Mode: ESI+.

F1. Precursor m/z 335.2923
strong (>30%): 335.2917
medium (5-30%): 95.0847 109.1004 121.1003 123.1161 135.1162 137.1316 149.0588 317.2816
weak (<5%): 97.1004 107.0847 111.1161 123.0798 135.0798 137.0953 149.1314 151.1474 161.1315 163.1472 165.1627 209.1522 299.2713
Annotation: Ion C22H39O2+, likely [M+H]+ of C22H38O2; structure open. Class: Fatty Acyls. Estimated probability 0.83. Retention 20.1 min.

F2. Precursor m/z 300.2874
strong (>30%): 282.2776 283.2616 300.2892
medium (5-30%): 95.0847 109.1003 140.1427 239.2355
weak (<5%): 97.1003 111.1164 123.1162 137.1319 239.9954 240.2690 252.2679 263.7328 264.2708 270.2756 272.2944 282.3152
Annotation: [M+H]+ of C18H37NO2; a weak lead is Palmitoylethanolamide, CCCCCCCCCCCCCCCC(=O)NCCO or something close to it. Class: Organonitrogen compounds. Estimated probability 0.59. Retention 20.5 min.
Possible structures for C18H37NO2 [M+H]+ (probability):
Palmitoylethanolamide, CCCCCCCCCCCCCCCC(=O)NCCO (0.59)
2-aminoethyl hexadecanoate, CCCCCCCCCCCCCCCC(=O)OCCN (0.03)
none of these (0.38)

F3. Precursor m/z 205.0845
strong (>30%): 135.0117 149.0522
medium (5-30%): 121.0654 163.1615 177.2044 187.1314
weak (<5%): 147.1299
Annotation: Ion formula probably C12H13O3+. A better scan would help confirm this. Much of the strong signal is not assigned to this ion. Retention 20.6 min.

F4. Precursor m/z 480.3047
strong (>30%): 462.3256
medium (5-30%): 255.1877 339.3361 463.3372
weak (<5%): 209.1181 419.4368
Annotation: The ion is C23H47NO7P+. A better scan would help confirm this. Much of the strong signal is not assigned to this ion. Retention 20.6 min.

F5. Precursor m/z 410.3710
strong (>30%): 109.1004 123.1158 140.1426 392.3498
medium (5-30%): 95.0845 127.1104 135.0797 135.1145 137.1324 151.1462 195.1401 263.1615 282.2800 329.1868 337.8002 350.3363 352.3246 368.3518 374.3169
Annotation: Small ions: 140.1426 C9H18N+, 135.0797 C9H11O+, 123.1158 C9H15+, 109.1004 C8H13+, 95.0845 C7H11+. Retention 20.6 min.

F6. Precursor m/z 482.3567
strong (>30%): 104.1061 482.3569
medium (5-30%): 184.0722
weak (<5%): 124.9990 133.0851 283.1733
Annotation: A weak lead: LPC O-16:0, C24H52NO6P, [M+H]+. Estimated probability 0.67. Retention 20.7 min.

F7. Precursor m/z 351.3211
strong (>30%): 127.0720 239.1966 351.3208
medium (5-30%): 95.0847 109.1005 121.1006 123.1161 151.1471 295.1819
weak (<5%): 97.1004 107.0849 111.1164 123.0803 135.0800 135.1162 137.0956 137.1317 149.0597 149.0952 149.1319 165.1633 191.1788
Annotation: Small ions: 151.1471 C11H19+, 149.1319 C11H17+, 149.0952 C10H13O+, 137.1317 C10H17+, 123.1161 C9H15+, 121.1006 C9H13+, 109.1005 C8H13+, 95.0847 C7H11+. Retention 20.8 min.

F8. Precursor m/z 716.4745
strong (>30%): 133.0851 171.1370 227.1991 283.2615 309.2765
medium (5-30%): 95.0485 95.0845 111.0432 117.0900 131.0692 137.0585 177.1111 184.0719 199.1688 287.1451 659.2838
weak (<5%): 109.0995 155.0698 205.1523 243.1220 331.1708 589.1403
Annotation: Ranked ion formulas (unconfirmed): C34H70NO14+, score 0.44. Small ions: 171.1370 C10H19O2+, 133.0851 C6H13O3+, 111.0432 C6H7O2+, 95.0845 C7H11+, 95.0485 C6H7O+. Retention 20.9 min.

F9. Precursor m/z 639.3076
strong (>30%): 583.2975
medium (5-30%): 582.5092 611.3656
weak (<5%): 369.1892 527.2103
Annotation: Ranked ion formulas (unconfirmed): C31H47N2O12+, score 0.10. Retention 20.9 min.

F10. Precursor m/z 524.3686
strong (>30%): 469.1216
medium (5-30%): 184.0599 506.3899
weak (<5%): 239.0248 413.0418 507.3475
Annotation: Ion formula probably C26H55NO7P+. A better scan would help confirm this. Much of the strong signal is not assigned to this ion. Retention 21.1 min.

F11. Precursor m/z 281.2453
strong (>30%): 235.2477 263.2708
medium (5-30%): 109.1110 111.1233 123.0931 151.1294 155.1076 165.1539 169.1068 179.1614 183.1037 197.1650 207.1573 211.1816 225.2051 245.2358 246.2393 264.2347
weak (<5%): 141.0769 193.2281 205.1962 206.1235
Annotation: The ion is C18H33O2+. A better scan would help confirm this. Much of the strong signal is not assigned to this ion. Retention 21.2 min.

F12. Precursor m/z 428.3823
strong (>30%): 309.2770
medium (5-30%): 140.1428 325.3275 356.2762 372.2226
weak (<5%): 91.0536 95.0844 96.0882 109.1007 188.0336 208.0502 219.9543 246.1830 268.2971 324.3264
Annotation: Ranked ion formulas (unconfirmed): C24H50N3O3+, score 0.24. Small ions: 140.1428 C9H18N+. Retention 21.3 min.

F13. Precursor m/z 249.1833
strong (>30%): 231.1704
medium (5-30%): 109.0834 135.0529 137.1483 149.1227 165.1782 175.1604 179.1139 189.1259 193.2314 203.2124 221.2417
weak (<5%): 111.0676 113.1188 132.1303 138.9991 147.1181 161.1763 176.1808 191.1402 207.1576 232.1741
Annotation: Ion formula probably C16H25O2+. A better scan would help confirm this. Much of the strong signal is not assigned to this ion. Retention 21.4 min.

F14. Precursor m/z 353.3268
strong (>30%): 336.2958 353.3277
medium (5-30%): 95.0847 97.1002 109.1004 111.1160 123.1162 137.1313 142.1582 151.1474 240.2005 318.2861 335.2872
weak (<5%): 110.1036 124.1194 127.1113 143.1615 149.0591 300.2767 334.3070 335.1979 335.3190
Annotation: Small ions: 151.1474 C11H19+, 142.1582 C9H20N+, 137.1313 C10H17+, 123.1162 C9H15+, 111.1160 C8H15+, 109.1004 C8H13+, 97.1002 C7H13+, 95.0847 C7H11+. Retention 21.4 min.

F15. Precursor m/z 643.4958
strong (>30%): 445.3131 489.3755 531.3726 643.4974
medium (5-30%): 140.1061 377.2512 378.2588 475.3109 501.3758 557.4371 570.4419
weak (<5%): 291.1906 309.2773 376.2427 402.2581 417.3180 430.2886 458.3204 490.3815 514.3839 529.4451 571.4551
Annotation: Ranked ion formulas (unconfirmed): C34H67N4O7+, score 0.32. Small ions: 140.1061 C8H14NO+. Retention 21.5 min.

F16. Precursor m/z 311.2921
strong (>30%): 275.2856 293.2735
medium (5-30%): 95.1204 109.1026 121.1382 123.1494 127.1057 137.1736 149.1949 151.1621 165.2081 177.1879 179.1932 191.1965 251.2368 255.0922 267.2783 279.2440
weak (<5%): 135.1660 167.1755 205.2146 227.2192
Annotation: Ion formula probably C20H39O2+. Much of the strong signal is not assigned to this ion. Retention 21.5 min.

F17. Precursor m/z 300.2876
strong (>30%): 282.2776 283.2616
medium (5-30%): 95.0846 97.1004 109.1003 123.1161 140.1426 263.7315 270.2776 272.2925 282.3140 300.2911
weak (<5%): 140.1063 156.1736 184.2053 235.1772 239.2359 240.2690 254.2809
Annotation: Fragment formulas: 283.2616 C18H35O2+, 282.2776 C18H36NO+, 140.1426 C9H18N+, 95.0846 C7H11+. [M+H]+ of C18H37NO2; a weak lead is Palmitoylethanolamide, CCCCCCCCCCCCCCCC(=O)NCCO or something close to it. Estimated probability 0.59. Retention 21.6 min.
Possible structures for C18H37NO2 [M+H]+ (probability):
Palmitoylethanolamide, CCCCCCCCCCCCCCCC(=O)NCCO (0.59)
2-aminoethyl hexadecanoate, CCCCCCCCCCCCCCCC(=O)OCCN (0.03)
none of these (0.38)

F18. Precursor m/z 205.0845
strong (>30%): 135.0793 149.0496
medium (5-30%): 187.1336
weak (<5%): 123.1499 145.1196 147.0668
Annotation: Ion formula probably C12H13O3+. A better scan would help confirm this. Much of the strong signal is not assigned to this ion. Retention 21.6 min.

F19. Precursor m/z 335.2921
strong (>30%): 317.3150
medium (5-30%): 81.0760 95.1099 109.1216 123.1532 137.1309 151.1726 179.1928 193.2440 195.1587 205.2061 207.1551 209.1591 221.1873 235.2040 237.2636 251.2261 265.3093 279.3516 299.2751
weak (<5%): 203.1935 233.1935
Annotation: The ion is C22H39O2+. A better scan would help confirm this. Much of the strong signal is not assigned to this ion. Retention 21.7 min.

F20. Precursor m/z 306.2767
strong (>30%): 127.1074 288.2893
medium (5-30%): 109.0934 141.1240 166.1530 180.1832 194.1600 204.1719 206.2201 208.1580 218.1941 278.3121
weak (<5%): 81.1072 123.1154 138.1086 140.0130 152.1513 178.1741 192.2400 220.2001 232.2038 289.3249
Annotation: Assigned ions: 232.2038 C16H26N+, 123.1154 C9H15+. Ion formula probably C20H36NO+. Much of the strong signal is not assigned to this ion. Retention 21.8 min.

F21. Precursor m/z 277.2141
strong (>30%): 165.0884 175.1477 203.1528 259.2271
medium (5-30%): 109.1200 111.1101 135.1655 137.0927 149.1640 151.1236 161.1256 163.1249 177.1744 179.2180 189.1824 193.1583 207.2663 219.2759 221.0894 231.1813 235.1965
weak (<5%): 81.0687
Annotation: Ion formula probably C18H29O2+. Much of the strong signal is not assigned to this ion. Retention 21.8 min.

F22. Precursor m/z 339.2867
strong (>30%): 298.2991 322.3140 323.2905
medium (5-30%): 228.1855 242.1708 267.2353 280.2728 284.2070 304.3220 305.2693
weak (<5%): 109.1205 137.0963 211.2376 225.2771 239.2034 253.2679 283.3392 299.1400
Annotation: The ion is C21H39O3+. A better scan would help confirm this. Much of the strong signal is not assigned to this ion. Retention 21.8 min.

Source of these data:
Species: Homo sapiens
Acquired on: LTQ Orbitrap Velos
Treatment: mock infection
Method: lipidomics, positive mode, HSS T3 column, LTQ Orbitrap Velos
Time: 24 h
Extract: MPLEx chloroform phase (lipids)
Material: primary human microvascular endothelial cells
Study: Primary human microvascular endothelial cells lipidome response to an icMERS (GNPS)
Tags: omics, lipidomics, MERS-CoV
